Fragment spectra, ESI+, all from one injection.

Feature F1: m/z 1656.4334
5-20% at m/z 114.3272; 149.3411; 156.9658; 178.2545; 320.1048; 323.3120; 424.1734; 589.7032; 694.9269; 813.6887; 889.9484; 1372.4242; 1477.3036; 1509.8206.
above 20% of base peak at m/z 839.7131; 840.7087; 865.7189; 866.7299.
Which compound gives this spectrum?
Best ion formula, uncertain: C104H192NaO12+. This ion alone may not settle the call. Much of the strong signal is not assigned to this ion. Eluted at 1513 s. Collision energy 30.

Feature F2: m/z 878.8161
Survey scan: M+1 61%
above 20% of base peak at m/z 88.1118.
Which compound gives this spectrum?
Best ion formula, uncertain: C55H108NO6+. This scan alone may not settle the call. Eluted at 1514 s. Collision energy 30.

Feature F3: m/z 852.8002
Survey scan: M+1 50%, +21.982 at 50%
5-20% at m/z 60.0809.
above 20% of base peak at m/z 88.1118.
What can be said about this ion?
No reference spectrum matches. No confident formula. Small ions: 88.1118 C5H14N+, 60.0809 C3H10N+. Eluted at 1514 s. Collision energy 30.

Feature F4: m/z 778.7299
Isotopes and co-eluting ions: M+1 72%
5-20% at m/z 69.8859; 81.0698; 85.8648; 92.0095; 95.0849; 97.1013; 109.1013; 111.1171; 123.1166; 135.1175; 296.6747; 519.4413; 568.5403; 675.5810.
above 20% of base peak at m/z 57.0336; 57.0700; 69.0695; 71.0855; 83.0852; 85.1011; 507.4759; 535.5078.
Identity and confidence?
Best ion formula, uncertain: C49H96NO5+. Eluted at 1515 s. Collision energy 30.
Peak formulas, by exact mass: m/z 57.0336 C3H5O+; m/z 57.0700 C4H9+; m/z 69.0695 C5H9+; m/z 71.0855 C5H11+; m/z 81.0698 C6H9+; m/z 83.0852 C6H11+; m/z 85.1011 C6H13+; m/z 95.0849 C7H11+; m/z 97.1013 C7H13+; m/z 109.1013 C8H13+; m/z 111.1171 C8H15+; m/z 123.1166 C9H15+; m/z 135.1175 C10H15+; m/z 507.4759 C33H63O3+; m/z 535.5078 C35H67O3+

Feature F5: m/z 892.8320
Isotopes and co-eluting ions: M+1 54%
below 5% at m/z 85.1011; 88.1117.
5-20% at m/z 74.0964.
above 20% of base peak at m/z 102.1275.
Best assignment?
Best ion formula, uncertain: C56H110NO6+. Eluted at 1516 s. Collision energy 30.

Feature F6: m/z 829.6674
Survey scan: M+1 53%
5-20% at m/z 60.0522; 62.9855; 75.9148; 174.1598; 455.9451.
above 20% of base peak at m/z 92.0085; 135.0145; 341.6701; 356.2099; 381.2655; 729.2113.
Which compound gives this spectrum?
Best ion formula, uncertain: C50H94KO6+. This ion alone may not settle the call. Much of the strong signal is not assigned to this ion. Eluted at 1518 s. Collision energy 30.

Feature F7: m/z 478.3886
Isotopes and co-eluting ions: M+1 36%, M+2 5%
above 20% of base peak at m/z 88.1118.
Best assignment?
Best ion formula, uncertain: C29H52NO4+. This scan alone may not settle the call. Eluted at 1518 s. Collision energy 30.
Peak formulas, by exact mass: m/z 88.1118 C5H14N+

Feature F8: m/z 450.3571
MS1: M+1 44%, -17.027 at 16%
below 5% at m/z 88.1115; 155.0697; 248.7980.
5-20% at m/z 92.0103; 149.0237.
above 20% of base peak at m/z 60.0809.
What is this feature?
Ion formula C27H48NO4+; adduct and structure open. This scan alone may not settle the call. Eluted at 1519 s. Collision energy 30.
Peak formulas, by exact mass: m/z 60.0809 C3H10N+; m/z 149.0237 C8H5O3+

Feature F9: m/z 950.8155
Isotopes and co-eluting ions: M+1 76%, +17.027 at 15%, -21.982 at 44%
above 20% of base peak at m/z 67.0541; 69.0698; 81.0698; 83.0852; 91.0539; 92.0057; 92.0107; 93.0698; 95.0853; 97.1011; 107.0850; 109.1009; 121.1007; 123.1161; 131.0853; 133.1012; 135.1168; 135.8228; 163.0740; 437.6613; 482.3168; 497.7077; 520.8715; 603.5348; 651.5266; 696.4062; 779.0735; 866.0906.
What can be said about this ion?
Best ion formula, uncertain: C61H108NO6+. Eluted at 1519 s. Collision energy 30.
Peak formulas, by exact mass: m/z 67.0541 C5H7+; m/z 69.0698 C5H9+; m/z 81.0698 C6H9+; m/z 83.0852 C6H11+; m/z 91.0539 C7H7+; m/z 93.0698 C7H9+; m/z 95.0853 C7H11+; m/z 97.1011 C7H13+; m/z 107.0850 C8H11+; m/z 109.1009 C8H13+; m/z 121.1007 C9H13+; m/z 123.1161 C9H15+; m/z 131.0853 C10H11+; m/z 133.1012 C10H13+; m/z 135.1168 C10H15+; m/z 163.0740 C10H11O2+; m/z 482.3168 C34H42O2+•; m/z 603.5348 C39H71O4+

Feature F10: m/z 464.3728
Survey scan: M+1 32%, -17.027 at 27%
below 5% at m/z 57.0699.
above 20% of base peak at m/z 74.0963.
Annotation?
Best ion formula, uncertain: C28H50NO4+. Eluted at 1520 s. Collision energy 30.
Peak formulas, by exact mass: m/z 74.0963 C4H12N+

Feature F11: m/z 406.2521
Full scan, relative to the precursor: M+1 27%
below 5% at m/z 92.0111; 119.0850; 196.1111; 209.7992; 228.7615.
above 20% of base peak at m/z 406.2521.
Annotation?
Best ion formula, uncertain: C30H32N+. Eluted at 1520 s. Collision energy 30.
Peak formulas, by exact mass: m/z 119.0850 C9H11+; m/z 196.1111 C14H14N+; m/z 406.2521 precursor

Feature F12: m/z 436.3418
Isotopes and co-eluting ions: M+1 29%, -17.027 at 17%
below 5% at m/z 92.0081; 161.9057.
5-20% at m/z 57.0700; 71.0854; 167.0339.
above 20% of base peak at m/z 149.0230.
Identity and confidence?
Ion C26H46NO4+, likely [M+NH4]+ of C26H42O4; structure open. Likely class: Benzene and substituted derivatives. Eluted at 1521 s. Collision energy 30.
Ranked candidates for C26H42O4 [M+NH4]+: Dinonyl phthalate, CCCCCCCCCOC(=O)c1ccccc1C(=O)OCCCCCCCCC 11%; Octyl decyl phthalate, CCCCCCCCCCOC(=O)c1ccccc1C(=O)OCCCCCCCC 5%; 1-O-heptyl 2-O-undecyl benzene-1,2-dicarboxylate, CCCCCCCCCCCOC(=O)c1ccccc1C(=O)OCCCCCCC 4%; bis(2-ethylheptyl) benzene-1,2-dicarboxylate, CCCCCC(CC)COC(=O)c1ccccc1C(=O)OCC(CC)CCCCC 3%; not listed 77%
Peak formulas, by exact mass: m/z 57.0700 C4H9+; m/z 71.0854 C5H11+; m/z 149.0230 C8H5O3+; m/z 167.0339 C8H7O4+

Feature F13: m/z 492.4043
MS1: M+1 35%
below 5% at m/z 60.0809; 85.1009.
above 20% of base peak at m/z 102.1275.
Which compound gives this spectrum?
Best ion formula, uncertain: C30H54NO4+. Eluted at 1522 s. Collision energy 30.

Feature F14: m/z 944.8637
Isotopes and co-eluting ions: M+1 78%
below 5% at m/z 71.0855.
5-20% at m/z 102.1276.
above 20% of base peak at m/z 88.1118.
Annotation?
Best ion formula, uncertain: C60H114NO6+. Eluted at 1522 s. Collision energy 30.

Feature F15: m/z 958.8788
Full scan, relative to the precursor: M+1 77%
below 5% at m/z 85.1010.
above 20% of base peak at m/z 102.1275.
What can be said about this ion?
Best ion formula, uncertain: C61H116NO6+. Eluted at 1522 s. Collision energy 30.

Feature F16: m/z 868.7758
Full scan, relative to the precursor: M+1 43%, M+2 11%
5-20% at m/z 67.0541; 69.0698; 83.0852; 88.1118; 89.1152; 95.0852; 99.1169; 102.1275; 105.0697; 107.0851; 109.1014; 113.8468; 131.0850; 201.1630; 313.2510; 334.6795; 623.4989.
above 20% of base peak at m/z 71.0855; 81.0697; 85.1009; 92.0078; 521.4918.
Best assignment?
Best ion formula, uncertain: C56H102NO5+. This ion alone may not settle the call. Eluted at 1523 s. Collision energy 30.
Peak formulas, by exact mass: m/z 67.0541 C5H7+; m/z 69.0698 C5H9+; m/z 71.0855 C5H11+; m/z 81.0697 C6H9+; m/z 83.0852 C6H11+; m/z 85.1009 C6H13+; m/z 88.1118 C5H14N+; m/z 95.0852 C7H11+; m/z 99.1169 C7H15+; m/z 102.1275 C6H16N+; m/z 105.0697 C8H9+; m/z 107.0851 C8H11+; m/z 109.1014 C8H13+; m/z 131.0850 C10H11+; m/z 201.1630 C15H21+; m/z 313.2510 C22H33O+; m/z 521.4918 C34H65O3+

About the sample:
Sample origin: Mus musculus
Instrument: Thermo Q Exactive Orbitrap
Material: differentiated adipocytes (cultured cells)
Strain: 3T3-L1
Treatment: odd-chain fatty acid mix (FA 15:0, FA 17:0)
Dose: 100 uM
Genotype: wild type
Time: 96 h
Dataset: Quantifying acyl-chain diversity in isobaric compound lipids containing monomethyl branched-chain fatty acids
